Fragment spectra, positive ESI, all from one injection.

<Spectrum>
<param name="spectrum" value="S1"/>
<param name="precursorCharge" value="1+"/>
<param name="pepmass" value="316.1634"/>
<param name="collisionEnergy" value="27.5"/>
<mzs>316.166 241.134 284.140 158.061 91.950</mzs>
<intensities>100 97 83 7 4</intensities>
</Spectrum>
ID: Ranked ion formulas (unconfirmed): C17H22N3O3+, score 0.15. tR 105 s.

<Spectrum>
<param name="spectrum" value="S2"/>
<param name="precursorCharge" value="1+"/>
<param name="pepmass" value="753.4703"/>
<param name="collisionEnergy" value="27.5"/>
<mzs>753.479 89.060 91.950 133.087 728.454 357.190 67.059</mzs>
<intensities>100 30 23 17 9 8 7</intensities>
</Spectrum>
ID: Small ions: 133.087 C6H13O3+, 89.060 C4H9O2+. Often a marker: 133.087 (polyethylene glycol unit), 89.060 (polyethylene glycol unit); isomers are possible. tR 105 s.

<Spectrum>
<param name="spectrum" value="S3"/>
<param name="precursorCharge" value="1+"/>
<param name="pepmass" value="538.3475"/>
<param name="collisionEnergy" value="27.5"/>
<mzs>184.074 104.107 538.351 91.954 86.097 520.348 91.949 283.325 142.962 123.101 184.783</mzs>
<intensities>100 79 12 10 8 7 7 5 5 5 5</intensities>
<label>"C5H15NO4P+" "C5H14NO+" "C26H53NO8P+ precursor" "" "C5H12N+" "" "" "" "" "" ""</label>
</Spectrum>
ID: Probably LPC 18:1;O, C26H52NO8P, as [M+H]+. tR 105 s.

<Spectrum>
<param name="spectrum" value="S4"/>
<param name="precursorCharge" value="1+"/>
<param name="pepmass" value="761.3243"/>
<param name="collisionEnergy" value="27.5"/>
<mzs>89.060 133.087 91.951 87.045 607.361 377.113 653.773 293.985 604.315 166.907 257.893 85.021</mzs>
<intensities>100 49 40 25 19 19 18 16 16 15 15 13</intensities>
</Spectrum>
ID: Small ions: 89.060 C4H9O2+, 87.045 C4H7O2+. Often a marker: 89.060 (polyethylene glycol unit); isomers are possible. tR 107 s.

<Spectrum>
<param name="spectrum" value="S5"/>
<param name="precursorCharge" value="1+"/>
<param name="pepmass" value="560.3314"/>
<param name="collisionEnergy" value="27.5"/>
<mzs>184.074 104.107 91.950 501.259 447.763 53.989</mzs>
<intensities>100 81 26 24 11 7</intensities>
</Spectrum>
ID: Precursor loses C3H9N to 501.259. Small ions: 104.107 C5H14NO+. Often a marker: 104.107 (choline); isomers are possible. tR 107 s.

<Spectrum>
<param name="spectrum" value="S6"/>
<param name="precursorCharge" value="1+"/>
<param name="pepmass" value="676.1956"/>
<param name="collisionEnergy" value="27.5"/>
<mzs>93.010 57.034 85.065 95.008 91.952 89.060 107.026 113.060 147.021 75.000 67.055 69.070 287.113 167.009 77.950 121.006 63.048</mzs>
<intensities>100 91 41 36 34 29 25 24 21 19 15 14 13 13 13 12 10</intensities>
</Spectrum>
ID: Small ions: 89.060 C4H9O2+, 69.070 C5H9+, 67.055 C5H7+, 57.034 C3H5O+. Often a marker: 89.060 (polyethylene glycol unit); isomers are possible. tR 112 s.

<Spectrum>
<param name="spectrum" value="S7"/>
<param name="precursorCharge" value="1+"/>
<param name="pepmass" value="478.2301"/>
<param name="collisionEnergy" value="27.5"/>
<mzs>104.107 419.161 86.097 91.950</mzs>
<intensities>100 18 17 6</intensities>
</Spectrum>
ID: Small ions: 104.107 C5H14NO+, 86.097 C5H12N+. Often a marker: 104.107 (choline), 86.097 (leucine or isoleucine immonium); isomers are possible. tR 112 s.

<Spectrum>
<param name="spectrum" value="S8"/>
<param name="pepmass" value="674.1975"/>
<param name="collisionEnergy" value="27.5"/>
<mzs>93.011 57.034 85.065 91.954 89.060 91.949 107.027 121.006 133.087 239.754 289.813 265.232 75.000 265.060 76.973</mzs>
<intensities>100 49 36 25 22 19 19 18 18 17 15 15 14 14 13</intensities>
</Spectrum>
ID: Small ions: 133.087 C6H13O3+, 89.060 C4H9O2+, 57.034 C3H5O+. Often a marker: 133.087 (polyethylene glycol unit), 89.060 (polyethylene glycol unit); isomers are possible. tR 112 s.

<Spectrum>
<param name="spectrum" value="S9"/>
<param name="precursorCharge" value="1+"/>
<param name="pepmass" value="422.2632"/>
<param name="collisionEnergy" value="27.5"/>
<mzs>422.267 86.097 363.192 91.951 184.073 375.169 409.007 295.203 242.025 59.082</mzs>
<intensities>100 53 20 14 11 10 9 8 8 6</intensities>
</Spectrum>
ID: Precursor loses C3H9N to 363.192. Small ions: 86.097 C5H12N+. tR 114 s.

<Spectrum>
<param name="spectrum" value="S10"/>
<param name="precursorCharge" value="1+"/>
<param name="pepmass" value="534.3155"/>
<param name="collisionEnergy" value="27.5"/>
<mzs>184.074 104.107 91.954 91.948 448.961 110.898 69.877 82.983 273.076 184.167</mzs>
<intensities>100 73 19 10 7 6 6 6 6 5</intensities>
<label>"C5H15NO4P+" "C5H14NO+" "" "" "" "" "" "" "" ""</label>
</Spectrum>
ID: Probably PC 18:2, C26H48NO8P, as [M+H]+. A better scan would help confirm this. tR 114 s.

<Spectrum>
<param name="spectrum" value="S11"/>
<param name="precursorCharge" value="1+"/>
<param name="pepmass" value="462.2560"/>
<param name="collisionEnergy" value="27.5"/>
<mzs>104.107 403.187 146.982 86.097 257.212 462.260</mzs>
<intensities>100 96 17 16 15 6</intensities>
<label>"C5H14NO+" "C17H33NaO7P+ loss of C3H9N" "C2H5NaO4P+" "C5H12N+" "C15H29O3+" "C20H42NNaO7P+ precursor"</label>
</Spectrum>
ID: Probably LPC 12:0, C20H42NO7P, as [M+Na]+. tR 116 s.

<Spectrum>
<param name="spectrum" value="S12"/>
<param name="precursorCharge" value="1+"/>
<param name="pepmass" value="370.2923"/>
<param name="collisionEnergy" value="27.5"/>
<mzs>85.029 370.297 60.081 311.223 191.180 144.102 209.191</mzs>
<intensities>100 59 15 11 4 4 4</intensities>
<label>"C4H5O2+" "C21H40NO4+ precursor" "C3H10N+" "C18H31O4+ loss of C3H9N" "C14H23+" "" ""</label>
</Spectrum>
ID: Likely formula C21H40NO4 ([M]+, ion C21H40NO4+). tR 116 s.

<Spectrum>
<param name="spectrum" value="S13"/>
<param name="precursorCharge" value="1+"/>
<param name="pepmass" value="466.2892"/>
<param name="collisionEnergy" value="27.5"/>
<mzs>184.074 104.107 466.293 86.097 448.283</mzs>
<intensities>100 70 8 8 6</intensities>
<label>"C5H15NO4P+" "C5H14NO+" "C22H45NO7P+ precursor" "C5H12N+" "C22H43NO6P+ loss of H2O"</label>
</Spectrum>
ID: Likely formula C22H44NO7P ([M+H]+, ion C22H45NO7P+). Class: Glycerophospholipids. tR 119 s.

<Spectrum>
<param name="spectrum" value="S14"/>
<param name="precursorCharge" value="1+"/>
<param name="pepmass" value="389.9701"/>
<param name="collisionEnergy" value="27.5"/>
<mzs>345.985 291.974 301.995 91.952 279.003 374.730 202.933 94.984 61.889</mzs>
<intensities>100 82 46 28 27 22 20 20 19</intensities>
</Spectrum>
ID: Reads as inorganic or metal-containing ion. tR 119 s.

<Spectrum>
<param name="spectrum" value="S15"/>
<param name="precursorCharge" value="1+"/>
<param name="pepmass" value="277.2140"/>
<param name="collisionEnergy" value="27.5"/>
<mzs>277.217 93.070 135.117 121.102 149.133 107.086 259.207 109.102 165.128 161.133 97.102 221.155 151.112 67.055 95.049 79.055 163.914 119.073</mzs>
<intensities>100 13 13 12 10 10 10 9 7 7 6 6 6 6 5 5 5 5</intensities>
<label>"C18H29O2+ precursor" "C7H9+" "C10H15+" "C9H13+" "C11H17+" "C8H11+" "C18H27O+ loss of H2O" "C8H13+" "C11H17O+" "C12H17+" "C7H13+" "C14H21O2+ loss of C4H8" "C10H15O+" "C5H7+" "C6H7O+" "C6H7+" "" ""</label>
</Spectrum>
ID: The ion is C18H29O2+. A better scan would help confirm this. tR 119 s.

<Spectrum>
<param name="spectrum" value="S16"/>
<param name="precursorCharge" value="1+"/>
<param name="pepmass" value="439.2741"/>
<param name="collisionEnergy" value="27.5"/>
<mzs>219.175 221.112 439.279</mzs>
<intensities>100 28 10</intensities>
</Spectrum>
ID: Ranked ion formulas (unconfirmed): C22H39N4O3S+, score 0.24. tR 125 s.

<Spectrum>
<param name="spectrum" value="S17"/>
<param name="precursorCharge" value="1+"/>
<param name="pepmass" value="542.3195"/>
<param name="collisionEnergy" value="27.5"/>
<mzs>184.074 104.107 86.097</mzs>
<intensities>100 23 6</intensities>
<label>"C5H15NO4P+" "C5H14NO+" "C5H12N+"</label>
</Spectrum>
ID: Probably LPC 20:5, C28H48NO7P, as [M+H]+. tR 125 s.

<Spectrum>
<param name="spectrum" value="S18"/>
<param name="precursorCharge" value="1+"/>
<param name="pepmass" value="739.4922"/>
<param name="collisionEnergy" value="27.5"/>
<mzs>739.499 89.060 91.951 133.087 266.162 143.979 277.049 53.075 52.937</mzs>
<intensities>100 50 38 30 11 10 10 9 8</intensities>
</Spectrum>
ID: Small ions: 133.087 C6H13O3+, 89.060 C4H9O2+. Often a marker: 133.087 (polyethylene glycol unit), 89.060 (polyethylene glycol unit); isomers are possible. tR 125 s.

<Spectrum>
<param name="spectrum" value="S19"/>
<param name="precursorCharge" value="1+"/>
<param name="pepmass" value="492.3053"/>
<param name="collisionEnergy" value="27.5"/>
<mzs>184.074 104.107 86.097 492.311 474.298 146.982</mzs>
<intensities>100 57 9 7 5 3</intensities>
<label>"C5H15NO4P+" "C5H14NO+" "C5H12N+" "C24H47NO7P+ precursor" "C24H45NO6P+ loss of H2O" ""</label>
</Spectrum>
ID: Tentatively the lipid LPC 16:2 (C24H46NO7P, [M+H]+). tR 128 s.

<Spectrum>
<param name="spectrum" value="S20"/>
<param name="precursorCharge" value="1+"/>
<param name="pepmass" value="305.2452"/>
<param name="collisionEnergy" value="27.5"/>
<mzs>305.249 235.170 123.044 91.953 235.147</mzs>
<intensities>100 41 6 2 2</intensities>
<label>"C20H33O2+ precursor" "C15H23O2+ loss of C5H10" "C7H7O2+" "" ""</label>
</Spectrum>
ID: Ion formula probably C20H33O2+. tR 128 s.

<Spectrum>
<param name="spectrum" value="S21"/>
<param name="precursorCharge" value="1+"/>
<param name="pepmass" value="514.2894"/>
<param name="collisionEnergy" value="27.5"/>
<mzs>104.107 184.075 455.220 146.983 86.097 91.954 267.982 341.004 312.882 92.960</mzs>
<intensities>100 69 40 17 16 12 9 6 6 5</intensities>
<label>"C5H14NO+" "" "C21H37NaO7P+ loss of C3H9N" "C2H5NaO4P+" "C5H12N+" "" "" "" "" ""</label>
</Spectrum>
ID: Tentatively the lipid LPC 16:2 (C24H46NO7P, [M+Na]+). tR 128 s.

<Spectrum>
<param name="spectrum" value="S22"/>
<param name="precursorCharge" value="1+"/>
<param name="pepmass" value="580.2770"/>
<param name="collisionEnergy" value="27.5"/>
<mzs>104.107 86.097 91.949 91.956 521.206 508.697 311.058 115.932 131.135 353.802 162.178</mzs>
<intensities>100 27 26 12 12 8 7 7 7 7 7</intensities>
<label>"C5H14NO+" "C5H12N+" "" "" "C25H39KO7P+ loss of C3H9N" "" "" "" "" "" ""</label>
</Spectrum>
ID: Tentatively the lipid LPC 20:5 (C28H48NO7P, [M+K]+). This ion alone may not settle the call. tR 131 s.

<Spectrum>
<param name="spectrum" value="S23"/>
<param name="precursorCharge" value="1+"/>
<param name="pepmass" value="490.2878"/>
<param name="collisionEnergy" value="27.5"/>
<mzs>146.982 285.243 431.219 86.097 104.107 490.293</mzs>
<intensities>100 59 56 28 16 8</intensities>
<label>"C2H5NaO4P+" "C17H33O3+" "C19H37NaO7P+ loss of C3H9N" "C5H12N+" "C5H14NO+" "C22H46NNaO7P+ precursor"</label>
</Spectrum>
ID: Tentatively the lipid LPC 14:0 (C22H46NO7P, [M+Na]+). tR 131 s.

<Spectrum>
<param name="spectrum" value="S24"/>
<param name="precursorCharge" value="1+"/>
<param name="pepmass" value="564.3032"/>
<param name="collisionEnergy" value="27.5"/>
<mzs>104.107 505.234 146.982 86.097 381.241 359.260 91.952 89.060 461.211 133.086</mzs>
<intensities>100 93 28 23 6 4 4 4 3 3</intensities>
<label>"C5H14NO+" "C25H39NaO7P+ loss of C3H9N" "C2H5NaO4P+" "C5H12N+" "" "C23H35O3+" "" "" "" ""</label>
</Spectrum>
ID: Tentatively the lipid LPC 20:5 (C28H48NO7P, [M+Na]+). tR 131 s.

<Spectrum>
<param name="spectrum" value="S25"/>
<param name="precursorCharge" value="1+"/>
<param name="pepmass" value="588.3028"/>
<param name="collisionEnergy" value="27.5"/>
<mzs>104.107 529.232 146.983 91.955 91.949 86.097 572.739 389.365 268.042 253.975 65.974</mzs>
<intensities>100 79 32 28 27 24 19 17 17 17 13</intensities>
<label>"C5H14NO+" "C27H39NaO7P+ loss of C3H9N" "C2H5NaO4P+" "" "" "C5H12N+" "" "" "" "" ""</label>
</Spectrum>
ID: Tentatively the lipid LPC 22:7 (C30H48NO7P, [M+Na]+). tR 131 s.

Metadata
Mass spectrometer: Thermo Q Exactive Orbitrap
Study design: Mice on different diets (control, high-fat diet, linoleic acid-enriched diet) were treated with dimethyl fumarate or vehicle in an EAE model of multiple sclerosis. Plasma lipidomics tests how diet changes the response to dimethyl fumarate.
Run type: pooled QC
This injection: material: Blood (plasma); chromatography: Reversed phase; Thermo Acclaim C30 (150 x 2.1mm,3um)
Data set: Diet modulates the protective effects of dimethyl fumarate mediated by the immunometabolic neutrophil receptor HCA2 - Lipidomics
